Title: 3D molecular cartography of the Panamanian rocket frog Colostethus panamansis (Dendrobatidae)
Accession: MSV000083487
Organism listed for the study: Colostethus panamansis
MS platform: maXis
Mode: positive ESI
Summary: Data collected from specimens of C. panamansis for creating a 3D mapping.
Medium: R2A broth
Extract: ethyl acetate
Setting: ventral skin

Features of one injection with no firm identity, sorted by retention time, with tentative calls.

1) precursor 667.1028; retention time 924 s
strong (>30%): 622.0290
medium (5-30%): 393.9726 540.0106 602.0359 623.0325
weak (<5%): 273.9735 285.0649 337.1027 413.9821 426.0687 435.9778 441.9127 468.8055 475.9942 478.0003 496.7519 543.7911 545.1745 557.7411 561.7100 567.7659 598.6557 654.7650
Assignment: Tentative formulas, best first: C20H30N4NaO16P2+ (76% of fragment height).

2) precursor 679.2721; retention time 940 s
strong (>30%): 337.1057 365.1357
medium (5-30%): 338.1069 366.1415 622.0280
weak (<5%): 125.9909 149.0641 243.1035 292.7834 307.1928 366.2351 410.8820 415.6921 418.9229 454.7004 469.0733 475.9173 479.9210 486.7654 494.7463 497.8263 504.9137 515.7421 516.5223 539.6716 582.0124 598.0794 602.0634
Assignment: Tentative formulas, best first: C37H43O12+ (55% of fragment height).

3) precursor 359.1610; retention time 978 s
strong (>30%): 105.0323 [C7H5O+] 163.0751 [C10H11O2+]
medium (5-30%): 106.0343 147.0758 [C5H11N2O3+] 149.0597 [C9H9O2+] 163.1207 164.0817 186.8313 201.0784 247.9337 258.9637 259.1252 [C18H15N2+] 286.8608 287.9009 296.0735 306.9919 309.8908 310.0503 314.1661 316.1237 317.9530 339.0126 341.2318 341.2994 357.2441
Assignment: Ion formula probably C19H23N2O5+.

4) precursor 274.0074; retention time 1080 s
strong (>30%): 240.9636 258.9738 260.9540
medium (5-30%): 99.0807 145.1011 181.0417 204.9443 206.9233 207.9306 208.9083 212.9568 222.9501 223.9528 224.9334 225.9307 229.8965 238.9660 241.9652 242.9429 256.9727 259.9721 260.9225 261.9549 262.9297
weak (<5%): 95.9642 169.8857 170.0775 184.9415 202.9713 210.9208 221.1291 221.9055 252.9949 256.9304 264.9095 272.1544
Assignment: Reads as inorganic or metal-containing ion.

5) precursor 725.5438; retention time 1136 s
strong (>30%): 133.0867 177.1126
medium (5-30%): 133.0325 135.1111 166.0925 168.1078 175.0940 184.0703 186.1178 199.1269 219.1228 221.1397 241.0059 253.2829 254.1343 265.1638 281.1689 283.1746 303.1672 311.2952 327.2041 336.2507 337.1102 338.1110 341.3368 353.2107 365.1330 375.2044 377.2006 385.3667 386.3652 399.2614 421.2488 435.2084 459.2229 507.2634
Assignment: Fragments with one fitting formula: 135.1111 C5H15N2O2+.

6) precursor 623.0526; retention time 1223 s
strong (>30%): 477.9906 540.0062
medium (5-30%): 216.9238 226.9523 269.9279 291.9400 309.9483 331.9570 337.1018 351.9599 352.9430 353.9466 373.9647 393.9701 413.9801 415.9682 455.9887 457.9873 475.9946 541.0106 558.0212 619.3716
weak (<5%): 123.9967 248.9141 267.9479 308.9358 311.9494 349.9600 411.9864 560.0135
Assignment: Tentative formulas, best first: C17H25N2O19P2+ (100% of fragment height).
